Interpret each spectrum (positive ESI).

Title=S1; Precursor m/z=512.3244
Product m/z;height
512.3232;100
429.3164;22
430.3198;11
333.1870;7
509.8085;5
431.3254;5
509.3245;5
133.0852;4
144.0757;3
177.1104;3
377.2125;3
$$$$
Ranked ion formulas (unconfirmed): C27H46NO8+ (score 0.10, explains 74%). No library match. Observed at 8.7 min.

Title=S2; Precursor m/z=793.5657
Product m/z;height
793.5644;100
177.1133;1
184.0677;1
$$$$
The ion is C40H82NaO13+. Another ion of the same compound would help confirm this. Observed at 10.5 min.

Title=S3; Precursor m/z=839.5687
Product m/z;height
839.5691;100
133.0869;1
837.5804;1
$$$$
Likely formula C41H84O15 ([M+Na]+, ion C41H84NaO15+). Another ion of the same compound would help confirm this. Observed at 9.2 min.
Assigned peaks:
839.5691: C41H84NaO15+ (precursor)
133.0869: C6H13O3+

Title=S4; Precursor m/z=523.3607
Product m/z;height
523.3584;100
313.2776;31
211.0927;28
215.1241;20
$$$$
Best ion formula, uncertain: C28H52NaO7+. Observed at 10.5 min.
Assigned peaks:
523.3584: C28H52NaO7+ (precursor)
215.1241: C9H20NaO4+
211.0927: C9H16NaO4+

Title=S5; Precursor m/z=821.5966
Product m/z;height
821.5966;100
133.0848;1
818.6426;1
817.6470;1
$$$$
The ion is C42H86NaO13+. Another ion of the same compound would help confirm this. Observed at 11.4 min.

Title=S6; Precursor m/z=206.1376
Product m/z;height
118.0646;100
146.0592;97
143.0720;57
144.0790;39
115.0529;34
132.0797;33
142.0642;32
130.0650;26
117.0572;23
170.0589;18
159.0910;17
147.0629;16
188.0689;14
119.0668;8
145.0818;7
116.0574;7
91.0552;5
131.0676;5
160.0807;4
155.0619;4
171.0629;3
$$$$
Best ion formula, uncertain: C9H20NO4+. This spectrum alone may not be enough to confirm it. Observed at 3.2 min.

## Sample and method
Source given for the study: Homo sapiens
MS platform: maXis
Preparation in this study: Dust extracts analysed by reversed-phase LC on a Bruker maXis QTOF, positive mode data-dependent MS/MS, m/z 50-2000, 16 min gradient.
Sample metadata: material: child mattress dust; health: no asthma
Title: Mattress Dust
